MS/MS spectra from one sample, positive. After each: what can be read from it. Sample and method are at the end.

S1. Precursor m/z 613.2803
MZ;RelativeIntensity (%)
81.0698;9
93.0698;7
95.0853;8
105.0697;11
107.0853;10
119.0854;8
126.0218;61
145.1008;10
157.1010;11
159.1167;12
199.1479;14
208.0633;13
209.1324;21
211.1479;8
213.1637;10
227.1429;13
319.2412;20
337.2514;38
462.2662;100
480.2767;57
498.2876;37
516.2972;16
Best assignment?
Composition C26H49N2O10S2+; not identified further. Likely class: Steroids and steroid derivatives. Confidence 0.97. RT 5.8 min.
Fragment ions: 81.0698 C6H9+; 93.0698 C7H9+; 95.0853 C7H11+; 105.0697 C8H9+; 107.0853 C8H11+; 119.0854 C9H11+; 126.0218 C2H8NO3S+; 145.1008 C11H13+; 157.1010 C12H13+; 159.1167 C12H15+; 199.1479 C15H19+; 208.0633 C7H14NO4S+; 211.1479 C16H19+; 213.1637 C16H21+; 227.1429 C16H19O+; 516.2972 C26H46NO7S+ (H3NO3S lost)

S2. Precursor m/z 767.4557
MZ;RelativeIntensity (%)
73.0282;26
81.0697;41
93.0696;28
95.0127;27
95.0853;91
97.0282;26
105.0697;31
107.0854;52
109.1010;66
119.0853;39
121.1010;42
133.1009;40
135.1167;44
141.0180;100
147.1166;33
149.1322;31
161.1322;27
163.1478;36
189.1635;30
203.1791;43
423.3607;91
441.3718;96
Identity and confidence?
[M+H]+ of C41H66O13; probably Soyasaponin IV, CC1(C)CC(O)C2(C)CCC3(C)C(=CCC4C5(C)CCC(OC6OC(C(=O)O)C(O)C(O)C6OC6OCC(O)C(O)C6O)C(C)(CO)C5CCC43C)C2C1 or a near isomer. Likely class: Prenol lipids. Confidence 0.90. RT 5.8 min.
Fragment ions: 73.0282 C3H5O2+; 81.0697 C6H9+; 93.0696 C7H9+; 95.0127 C5H3O2+; 95.0853 C7H11+; 97.0282 C5H5O2+; 105.0697 C8H9+; 107.0854 C8H11+; 109.1010 C8H13+; 119.0853 C9H11+; 121.1010 C9H13+; 133.1009 C10H13+; 135.1167 C10H15+; 141.0180 C6H5O4+; 147.1166 C11H15+; 149.1322 C11H17+; 161.1322 C12H17+; 163.1478 C12H19+; 189.1635 C14H21+; 203.1791 C15H23+; 423.3607 C30H47O+; 441.3718 C30H49O2+
Possible structures for C41H66O13 [M+H]+ (probability): Soyasaponin IV, CC1(C)CC(O)C2(C)CCC3(C)C(=CCC4C5(C)CCC(OC6OC(C(=O)O)C(O)C(O)C6OC6OCC(O)C(O)C6O)C(C)(CO)C5CCC43C)C2C1, p=18%; not listed, p=82%

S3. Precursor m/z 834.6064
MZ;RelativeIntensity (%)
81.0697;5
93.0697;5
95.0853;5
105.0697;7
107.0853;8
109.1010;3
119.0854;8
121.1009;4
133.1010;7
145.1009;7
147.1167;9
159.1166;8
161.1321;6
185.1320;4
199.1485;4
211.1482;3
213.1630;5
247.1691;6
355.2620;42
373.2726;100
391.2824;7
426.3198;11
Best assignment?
Tentative composition C48H84NO10+. Another ion of the same compound would help confirm this. Confidence 0.89. RT 5.8 min.
Fragment ions: 81.0697 C6H9+; 93.0697 C7H9+; 95.0853 C7H11+; 105.0697 C8H9+; 107.0853 C8H11+; 119.0854 C9H11+; 121.1009 C9H13+; 133.1010 C10H13+; 145.1009 C11H13+; 147.1167 C11H15+; 159.1166 C12H15+; 161.1321 C12H17+; 213.1630 C16H21+; 247.1691 C16H23O2+; 355.2620 C24H35O2+; 373.2726 C24H37O3+; 391.2824 C24H39O4+; 426.3198 C24H44NO5+

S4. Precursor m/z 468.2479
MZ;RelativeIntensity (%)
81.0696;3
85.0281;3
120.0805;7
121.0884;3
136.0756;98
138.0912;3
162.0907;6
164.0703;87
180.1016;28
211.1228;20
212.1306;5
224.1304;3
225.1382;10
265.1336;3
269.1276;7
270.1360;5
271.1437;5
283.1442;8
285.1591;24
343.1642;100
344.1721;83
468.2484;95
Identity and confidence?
Ranked ion formulas (unconfirmed): C26H34N3O5+ (100% of fragment height). If right, neutral C26H33N3O5, [M+H]+. Under C26H34N3O5+: assigned ions: 343.1642 C19H23N2O4+, 285.1591 C17H21N2O2+, 283.1442 C17H19N2O2+, 271.1437 C16H19N2O2+, 269.1276 C16H17N2O2+, 225.1382 C15H17N2+, 211.1228 C14H15N2+, 180.1016 C10H14NO2+, 164.0703 C9H10NO2+, 162.0907 C10H12NO+, 136.0756 C8H10NO+, 120.0805 C8H10N+. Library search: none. RT 5.8 min.

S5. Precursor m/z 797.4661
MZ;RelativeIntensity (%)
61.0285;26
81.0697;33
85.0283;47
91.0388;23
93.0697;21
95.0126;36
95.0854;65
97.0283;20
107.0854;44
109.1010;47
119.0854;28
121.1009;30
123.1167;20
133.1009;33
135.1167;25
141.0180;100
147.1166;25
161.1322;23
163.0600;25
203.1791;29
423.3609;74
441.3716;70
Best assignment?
Tentatively Soyasaponin III, CC1(C)CC(O)C2(C)CCC3(C)C(=CCC4C5(C)CCC(OC6OC(C(=O)O)C(O)C(O)C6OC6OC(CO)C(O)C(O)C6O)C(C)(CO)C5CCC43C)C2C1 or a related isomer (C42H68O14, [M+H]+). Confidence 0.52. RT 5.8 min.
Fragment ions: 61.0285 C2H5O2+; 81.0697 C6H9+; 85.0283 C4H5O2+; 91.0388 C3H7O3+; 93.0697 C7H9+; 95.0126 C5H3O2+; 95.0854 C7H11+; 97.0283 C5H5O2+; 107.0854 C8H11+; 109.1010 C8H13+; 119.0854 C9H11+; 121.1009 C9H13+; 123.1167 C9H15+; 133.1009 C10H13+; 135.1167 C10H15+; 141.0180 C6H5O4+; 147.1166 C11H15+; 161.1322 C12H17+; 163.0600 C6H11O5+; 203.1791 C15H23+; 423.3609 C30H47O+; 441.3716 C30H49O2+
Possible structures for C42H68O14 [M+H]+ (probability): Soyasaponin III, CC1(C)CC(O)C2(C)CCC3(C)C(=CCC4C5(C)CCC(OC6OC(C(=O)O)C(O)C(O)C6OC6OC(CO)C(O)C(O)C6O)C(C)(CO)C5CCC43C)C2C1, p=29%; not listed, p=71%

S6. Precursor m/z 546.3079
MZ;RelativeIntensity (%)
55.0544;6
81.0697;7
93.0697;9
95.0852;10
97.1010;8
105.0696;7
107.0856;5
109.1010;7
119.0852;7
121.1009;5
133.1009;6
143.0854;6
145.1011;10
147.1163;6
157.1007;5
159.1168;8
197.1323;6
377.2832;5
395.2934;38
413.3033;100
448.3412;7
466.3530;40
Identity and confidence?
Composition C27H48NO8S+; not identified further. Some main peaks are unassigned, so the spectrum may be mixed. RT 6.0 min.

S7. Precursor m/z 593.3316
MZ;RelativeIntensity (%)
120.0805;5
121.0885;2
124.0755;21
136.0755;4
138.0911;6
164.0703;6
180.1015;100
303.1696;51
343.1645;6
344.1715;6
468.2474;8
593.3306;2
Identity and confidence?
Likely Urobilinogen, CCC1=C(C)C(Cc2[nH]c(Cc3[nH]c(CC4NC(=O)C(C)=C4CC)c(C)c3CCC(=O)O)c(CCC(=O)O)c2C)NC1=O (C33H44N4O6, [M+H]+). Confidence 0.71. RT 6.0 min.
Fragment ions: 120.0805 C8H10N+; 124.0755 C7H10NO+; 136.0755 C8H10NO+; 138.0911 C8H12NO+; 164.0703 C9H10NO2+; 180.1015 C10H14NO2+; 303.1696 C17H23N2O3+; 343.1645 C19H23N2O4+; 468.2474 C26H34N3O5+; 593.3306 precursor
Possible structures for C33H44N4O6 [M+H]+ (probability): Urobilinogen, CCC1=C(C)C(Cc2[nH]c(Cc3[nH]c(CC4NC(=O)C(C)=C4CC)c(C)c3CCC(=O)O)c(CCC(=O)O)c2C)NC1=O, p=71%; CCC1=C(C)C(Cc2[nH]c(Cc3[nH]c(CC4NC(=O)C(CC)=C4C)c(C)c3CCC(=O)O)c(CCC(=O)O)c2C)NC1=O, p=6%; not listed, p=23%

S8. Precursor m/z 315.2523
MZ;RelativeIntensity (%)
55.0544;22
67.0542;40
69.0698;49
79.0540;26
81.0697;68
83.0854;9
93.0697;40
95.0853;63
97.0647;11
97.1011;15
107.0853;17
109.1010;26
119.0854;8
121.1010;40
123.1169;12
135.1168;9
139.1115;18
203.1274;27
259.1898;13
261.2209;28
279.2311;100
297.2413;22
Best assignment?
A weak lead: FA 18:1;O2, C18H34O4, [M+H]+. Confidence 0.55. RT 6.0 min.
Fragment ions: 55.0544 C4H7+; 67.0542 C5H7+; 69.0698 C5H9+; 79.0540 C6H7+; 81.0697 C6H9+; 83.0854 C6H11+; 93.0697 C7H9+; 95.0853 C7H11+; 97.0647 C6H9O+; 97.1011 C7H13+; 107.0853 C8H11+; 109.1010 C8H13+; 119.0854 C9H11+; 121.1010 C9H13+; 123.1169 C9H15+; 135.1168 C10H15+; 139.1115 C9H15O+; 203.1274 C10H19O4+; 259.1898 C14H27O4+ (C4H8 lost); 261.2209 C18H29O+ (3 H2O lost); 279.2311 C18H31O2+ (2 H2O lost); 297.2413 C18H33O3+ (H2O lost)

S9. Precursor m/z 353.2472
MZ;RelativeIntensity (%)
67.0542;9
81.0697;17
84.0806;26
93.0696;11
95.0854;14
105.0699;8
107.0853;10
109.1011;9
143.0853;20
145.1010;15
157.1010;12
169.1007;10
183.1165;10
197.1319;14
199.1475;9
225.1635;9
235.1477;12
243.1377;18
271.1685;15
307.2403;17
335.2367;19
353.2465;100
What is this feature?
Losses from the precursor: H2O to 335.2367. Low-mass fragments fit 169.1007 C13H13+, 157.1010 C12H13+, 145.1010 C11H13+, 143.0853 C11H11+, 109.1011 C8H13+, 107.0853 C8H11+, 105.0699 C8H9+, 95.0854 C7H11+, 93.0696 C7H9+, 84.0806 C5H10N+, 81.0697 C6H9+, 67.0542 C5H7+. Often a marker: 84.0806 (lysine or pipecolate immonium); isomers are possible. Formula: undetermined. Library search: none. RT 5.6 min.

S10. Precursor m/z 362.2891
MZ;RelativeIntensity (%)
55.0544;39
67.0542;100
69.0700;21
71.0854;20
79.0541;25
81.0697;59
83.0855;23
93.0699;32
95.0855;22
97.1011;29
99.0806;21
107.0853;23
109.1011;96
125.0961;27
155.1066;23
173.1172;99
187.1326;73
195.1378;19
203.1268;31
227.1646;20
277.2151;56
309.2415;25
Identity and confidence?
Ion C19H40NO5+, likely [M+NH4]+ of C19H36O5; structure open. Likely class: Fatty Acyls. Confidence 0.99. RT 6.0 min.
Fragment ions: 55.0544 C4H7+; 67.0542 C5H7+; 69.0700 C5H9+; 71.0854 C5H11+; 79.0541 C6H7+; 81.0697 C6H9+; 83.0855 C6H11+; 93.0699 C7H9+; 95.0855 C7H11+; 97.1011 C7H13+; 99.0806 C6H11O+; 107.0853 C8H11+; 109.1011 C8H13+; 125.0961 C8H13O+; 155.1066 C9H15O2+; 173.1172 C9H17O3+; 187.1326 C10H19O3+; 195.1378 C12H19O2+; 203.1268 C10H19O4+; 277.2151 C18H29O2+ (CH11NO3 lost); 309.2415 C19H33O3+ (2 H2O + NH3 lost)

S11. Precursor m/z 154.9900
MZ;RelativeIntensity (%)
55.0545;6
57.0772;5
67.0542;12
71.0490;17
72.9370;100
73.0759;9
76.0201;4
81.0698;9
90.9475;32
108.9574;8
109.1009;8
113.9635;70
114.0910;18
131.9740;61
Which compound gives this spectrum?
Likely iron adduct ion: FeC4H7N2O+. Confidence 0.95. RT 6.0 min.

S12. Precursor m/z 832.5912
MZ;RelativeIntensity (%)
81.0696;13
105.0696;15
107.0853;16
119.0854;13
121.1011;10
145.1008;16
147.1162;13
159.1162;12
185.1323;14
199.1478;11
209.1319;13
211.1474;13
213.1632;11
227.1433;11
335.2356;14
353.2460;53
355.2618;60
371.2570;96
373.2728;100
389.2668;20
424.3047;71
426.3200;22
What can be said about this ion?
Tentative composition C48H82NO10+. Likely class: Steroids and steroid derivatives. Confidence 0.82. RT 5.8 min.
Fragment ions: 81.0696 C6H9+; 105.0696 C8H9+; 107.0853 C8H11+; 119.0854 C9H11+; 121.1011 C9H13+; 145.1008 C11H13+; 147.1162 C11H15+; 159.1162 C12H15+; 185.1323 C14H17+; 199.1478 C15H19+; 209.1319 C16H17+; 211.1474 C16H19+; 213.1632 C16H21+; 227.1433 C16H19O+; 335.2356 C24H31O+; 353.2460 C24H33O2+; 355.2618 C24H35O2+; 371.2570 C24H35O3+; 373.2728 C24H37O3+; 389.2668 C24H37O4+; 424.3047 C24H42NO5+; 426.3200 C24H44NO5+

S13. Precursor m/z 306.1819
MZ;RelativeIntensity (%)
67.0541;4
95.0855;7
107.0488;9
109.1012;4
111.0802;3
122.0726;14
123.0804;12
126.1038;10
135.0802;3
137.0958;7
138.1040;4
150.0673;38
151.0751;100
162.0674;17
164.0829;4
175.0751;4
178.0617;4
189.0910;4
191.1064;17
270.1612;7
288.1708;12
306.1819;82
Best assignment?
Losses from the precursor: H2O to 288.1708. Low-mass fragments fit 137.0958 C9H13O+, 123.0804 C8H11O+, 107.0488 C7H7O+, 95.0855 C7H11+. Ranked ion formulas (unconfirmed): C14H29NO4P+ (97% of fragment height). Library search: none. RT 6.0 min.

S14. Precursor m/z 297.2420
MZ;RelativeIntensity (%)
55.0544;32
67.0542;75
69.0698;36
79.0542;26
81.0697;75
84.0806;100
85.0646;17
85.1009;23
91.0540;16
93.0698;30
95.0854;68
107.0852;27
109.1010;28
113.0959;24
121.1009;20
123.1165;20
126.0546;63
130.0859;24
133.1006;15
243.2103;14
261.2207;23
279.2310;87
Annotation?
Losses from the precursor: H2O to 279.2310, 2 H2O to 261.2207, 3 H2O to 243.2103. Low-mass fragments fit 123.1165 C9H15+, 121.1009 C9H13+, 113.0959 C7H13O+, 109.1010 C8H13+, 107.0852 C8H11+, 95.0854 C7H11+, 93.0698 C7H9+, 91.0540 C7H7+, 85.1009 C6H13+, 85.0646 C5H9O+, 84.0806 C5H10N+, 81.0697 C6H9+, 79.0542 C6H7+, 69.0698 C5H9+, 67.0542 C5H7+, 55.0544 C4H7+. Often a marker: 91.0540 (benzyl or tropylium), 84.0806 (lysine or pipecolate immonium); isomers are possible. Formula: undetermined. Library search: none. RT 5.6 min.

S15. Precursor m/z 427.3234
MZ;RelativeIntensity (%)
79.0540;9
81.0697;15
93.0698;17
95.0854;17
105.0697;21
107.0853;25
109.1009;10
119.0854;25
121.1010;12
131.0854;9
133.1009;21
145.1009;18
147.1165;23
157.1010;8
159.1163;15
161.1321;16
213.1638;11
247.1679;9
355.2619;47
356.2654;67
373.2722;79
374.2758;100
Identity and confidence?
Composition C24H44NO5+; not identified further. The selected precursor is its M+1 isotope peak. Confidence 0.98. RT 5.8 min.

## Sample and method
Sample origin: Mus musculus
Mass spectrometer: Q Exactive
Sample: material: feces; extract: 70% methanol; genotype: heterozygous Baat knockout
Dataset: BAAT knockout mouse metabolome
MassIVE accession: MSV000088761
